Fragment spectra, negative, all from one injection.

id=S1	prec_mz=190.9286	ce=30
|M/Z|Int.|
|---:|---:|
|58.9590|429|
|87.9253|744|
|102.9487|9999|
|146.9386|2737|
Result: Likely inorganic or metal-containing ion. Eluted at 10.6 min.

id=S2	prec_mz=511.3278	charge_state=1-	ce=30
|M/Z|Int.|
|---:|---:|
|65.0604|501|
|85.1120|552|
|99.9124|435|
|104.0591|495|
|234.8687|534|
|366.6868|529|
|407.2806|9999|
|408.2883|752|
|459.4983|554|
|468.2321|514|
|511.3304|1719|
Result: Best ion formula, uncertain: C28H47O8-. Class: Steroids and steroid derivatives. Eluted at 10.6 min.
Assigned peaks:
- 407.2806 C24H39O5-
- 511.3304 precursor

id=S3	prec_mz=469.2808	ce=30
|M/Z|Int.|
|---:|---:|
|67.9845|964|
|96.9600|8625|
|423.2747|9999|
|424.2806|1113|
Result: Best ion formula, uncertain: C25H41O8-. Class: Steroids and steroid derivatives. The spectrum may be mixed. Eluted at 10.8 min.
Assigned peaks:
- 423.2747 C24H39O6-

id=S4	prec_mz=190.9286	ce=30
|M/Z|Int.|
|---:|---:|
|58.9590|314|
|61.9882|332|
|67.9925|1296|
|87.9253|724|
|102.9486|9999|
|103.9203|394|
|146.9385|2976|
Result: Likely inorganic or metal-containing ion. Eluted at 10.8 min.

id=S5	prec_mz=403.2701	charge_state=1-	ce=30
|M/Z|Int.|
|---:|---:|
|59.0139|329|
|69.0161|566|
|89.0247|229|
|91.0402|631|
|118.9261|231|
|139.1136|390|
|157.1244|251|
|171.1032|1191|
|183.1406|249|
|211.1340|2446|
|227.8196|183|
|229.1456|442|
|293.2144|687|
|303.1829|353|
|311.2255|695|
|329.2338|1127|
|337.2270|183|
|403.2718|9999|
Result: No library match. No confident formula. Eluted at 10.9 min.

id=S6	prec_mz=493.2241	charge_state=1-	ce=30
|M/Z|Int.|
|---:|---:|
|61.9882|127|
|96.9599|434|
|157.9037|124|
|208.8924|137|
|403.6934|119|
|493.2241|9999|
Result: Best ion formula, uncertain: C24H38NaO7S-. Another ion of the same compound would help confirm this. Eluted at 10.9 min.

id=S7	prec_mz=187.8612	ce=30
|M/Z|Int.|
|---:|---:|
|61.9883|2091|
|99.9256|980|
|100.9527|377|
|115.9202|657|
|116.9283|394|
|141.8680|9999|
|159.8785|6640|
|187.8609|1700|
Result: Likely inorganic or metal-containing ion. Eluted at 10.9 min.

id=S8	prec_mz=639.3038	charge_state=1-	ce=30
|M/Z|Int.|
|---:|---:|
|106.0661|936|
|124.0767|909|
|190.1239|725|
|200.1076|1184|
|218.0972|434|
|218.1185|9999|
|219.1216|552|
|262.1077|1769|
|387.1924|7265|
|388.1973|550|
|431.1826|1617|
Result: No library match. Formula candidates: C33H43N4O9- (93% of fragment height). Eluted at 11.0 min.

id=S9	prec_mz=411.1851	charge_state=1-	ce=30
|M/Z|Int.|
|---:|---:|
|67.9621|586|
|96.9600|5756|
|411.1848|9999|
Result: Best ion formula, uncertain: C21H31O6S-. Eluted at 11.1 min.
Assigned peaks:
- 96.9600 HO4S-
- 411.1848 precursor
Structure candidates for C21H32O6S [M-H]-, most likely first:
- 0.37 17-Hydroxypregnenolone sulfate, CC(=O)C1(O)CCC2C3CC=C4CC(OS(=O)(=O)O)CCC4(C)C3CCC21C
- 0.04 CC(=O)C1CCC2C3CC(O)C4CC(OS(=O)(=O)O)CCC4(C)C3=CCC12C
- 0.03 CC(=O)C1CCC2C3CC(=O)C4CC(OS(=O)(=O)O)CCC4(C)C3CCC12C
- 0.56 none of these

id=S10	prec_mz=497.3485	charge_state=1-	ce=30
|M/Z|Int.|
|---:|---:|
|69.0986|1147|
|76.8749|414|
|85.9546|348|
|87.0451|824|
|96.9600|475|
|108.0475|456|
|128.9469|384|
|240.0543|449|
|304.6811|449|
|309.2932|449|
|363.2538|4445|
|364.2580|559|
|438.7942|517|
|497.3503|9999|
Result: Best ion formula, uncertain: C28H49O7-. A better scan would help confirm this. Eluted at 11.1 min.
Assigned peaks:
- 87.0451 C4H7O2-
- 363.2538 C22H35O4-
- 497.3503 precursor

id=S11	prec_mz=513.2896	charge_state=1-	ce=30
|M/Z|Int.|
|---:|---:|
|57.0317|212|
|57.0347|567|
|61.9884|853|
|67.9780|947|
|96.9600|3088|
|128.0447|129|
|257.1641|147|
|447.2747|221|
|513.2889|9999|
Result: Ion formula C27H45O7S-; adduct and structure open. Class: Steroids and steroid derivatives. A better scan would help confirm this. Eluted at 11.1 min.
Assigned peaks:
- 57.0347 C3H5O-
- 96.9600 HO4S-
- 447.2747 C26H39O6-
- 513.2889 precursor

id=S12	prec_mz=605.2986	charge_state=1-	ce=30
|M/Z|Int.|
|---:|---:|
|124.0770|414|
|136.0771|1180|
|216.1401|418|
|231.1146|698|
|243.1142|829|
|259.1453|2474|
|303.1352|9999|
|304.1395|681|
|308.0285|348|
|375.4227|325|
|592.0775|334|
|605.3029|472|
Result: Best ion formula, uncertain: C33H41N4O7-. Another ion of the same compound would help confirm this. Eluted at 11.1 min.
Assigned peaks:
- 124.0770 C7H10NO-
- 136.0771 C8H10NO-
- 216.1401 C14H18NO-
- 231.1146 C13H15N2O2-
- 243.1142 C14H15N2O2-
- 259.1453 C15H19N2O2-
- 303.1352 C16H19N2O4-
- 605.3029 precursor

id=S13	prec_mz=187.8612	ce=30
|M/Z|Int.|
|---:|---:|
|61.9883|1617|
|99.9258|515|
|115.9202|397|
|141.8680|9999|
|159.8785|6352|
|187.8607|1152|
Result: Likely inorganic or metal-containing ion. Eluted at 11.2 min.

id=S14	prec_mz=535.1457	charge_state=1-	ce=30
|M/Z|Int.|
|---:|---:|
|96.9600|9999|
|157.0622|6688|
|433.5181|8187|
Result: Best ion formula, uncertain: C25H27O13-. A better scan would help confirm this. Some main peaks are unassigned, so the spectrum may be mixed. Eluted at 11.2 min.

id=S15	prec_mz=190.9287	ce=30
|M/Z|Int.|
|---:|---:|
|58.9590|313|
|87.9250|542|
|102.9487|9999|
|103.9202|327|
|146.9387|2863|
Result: Likely inorganic or metal-containing ion. Eluted at 11.3 min.

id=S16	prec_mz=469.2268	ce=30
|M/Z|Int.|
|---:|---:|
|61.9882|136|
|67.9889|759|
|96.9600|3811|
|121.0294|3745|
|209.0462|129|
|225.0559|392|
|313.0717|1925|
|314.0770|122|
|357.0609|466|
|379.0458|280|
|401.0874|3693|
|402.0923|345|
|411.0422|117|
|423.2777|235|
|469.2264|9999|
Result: Likely formula C24H38O7S ([M-H]-, ion C24H37O7S-). Class: Steroids and steroid derivatives. A better scan would help confirm this. The spectrum may be mixed. Eluted at 11.4 min.
Assigned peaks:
- 96.9600 HO4S-
- 121.0294 C7H5O2-
- 225.0559 C14H9O3-
- 469.2264 precursor

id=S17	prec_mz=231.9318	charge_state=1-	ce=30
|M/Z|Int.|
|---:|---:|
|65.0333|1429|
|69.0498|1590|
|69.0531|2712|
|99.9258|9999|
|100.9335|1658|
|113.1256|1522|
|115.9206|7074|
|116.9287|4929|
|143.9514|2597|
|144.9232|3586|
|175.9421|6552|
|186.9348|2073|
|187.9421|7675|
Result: Likely inorganic or metal-containing ion. Eluted at 11.4 min.

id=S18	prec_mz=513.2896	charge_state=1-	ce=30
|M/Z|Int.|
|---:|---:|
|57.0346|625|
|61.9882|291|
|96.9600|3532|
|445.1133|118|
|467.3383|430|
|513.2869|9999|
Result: Likely formula C27H48O8S ([M-H-H2O]-, ion C27H45O7S-). Class: Steroids and steroid derivatives. Another ion of the same compound would help confirm this. Eluted at 11.4 min.
Assigned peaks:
- 57.0346 C3H5O-
- 96.9600 HO4S-
- 513.2869 precursor

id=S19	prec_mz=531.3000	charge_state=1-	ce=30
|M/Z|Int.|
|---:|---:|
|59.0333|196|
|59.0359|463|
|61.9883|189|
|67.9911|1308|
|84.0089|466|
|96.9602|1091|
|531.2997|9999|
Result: Best ion formula, uncertain: C27H47O8S-. Another ion of the same compound would help confirm this. Eluted at 11.4 min.
Assigned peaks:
- 67.9911 C3O2-•
- 96.9602 HO4S-
- 531.2997 precursor

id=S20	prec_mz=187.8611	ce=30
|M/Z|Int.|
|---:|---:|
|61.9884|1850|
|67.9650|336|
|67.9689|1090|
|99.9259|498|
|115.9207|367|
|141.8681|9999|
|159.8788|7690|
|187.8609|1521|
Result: Likely inorganic or metal-containing ion. Eluted at 11.4 min.

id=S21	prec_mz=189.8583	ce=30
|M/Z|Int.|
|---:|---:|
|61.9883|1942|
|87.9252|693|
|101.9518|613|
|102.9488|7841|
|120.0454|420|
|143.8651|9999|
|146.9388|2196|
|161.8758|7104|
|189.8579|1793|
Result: Likely inorganic or metal-containing ion. Eluted at 11.4 min.

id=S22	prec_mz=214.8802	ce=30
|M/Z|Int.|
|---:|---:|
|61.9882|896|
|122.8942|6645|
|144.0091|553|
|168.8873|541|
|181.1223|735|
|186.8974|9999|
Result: Likely inorganic or metal-containing ion. Eluted at 11.4 min.

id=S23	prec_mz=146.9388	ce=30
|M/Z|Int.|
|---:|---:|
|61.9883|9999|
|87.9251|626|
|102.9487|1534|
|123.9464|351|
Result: Likely inorganic or metal-containing ion. The spectrum may be mixed. Eluted at 11.5 min.

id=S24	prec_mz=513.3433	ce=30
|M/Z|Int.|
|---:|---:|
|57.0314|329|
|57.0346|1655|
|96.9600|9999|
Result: Ion formula C28H49O8-; adduct and structure open. A better scan would help confirm this. The spectrum may be mixed. Eluted at 11.5 min.

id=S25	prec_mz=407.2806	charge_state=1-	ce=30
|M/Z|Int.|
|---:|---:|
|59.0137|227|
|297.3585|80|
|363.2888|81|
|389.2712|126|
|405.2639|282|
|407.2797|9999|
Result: Ion formula C24H39O5-; adduct and structure open. Eluted at 11.6 min.

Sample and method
MS platform: Thermo Scientific Q Exactive Plus
Repository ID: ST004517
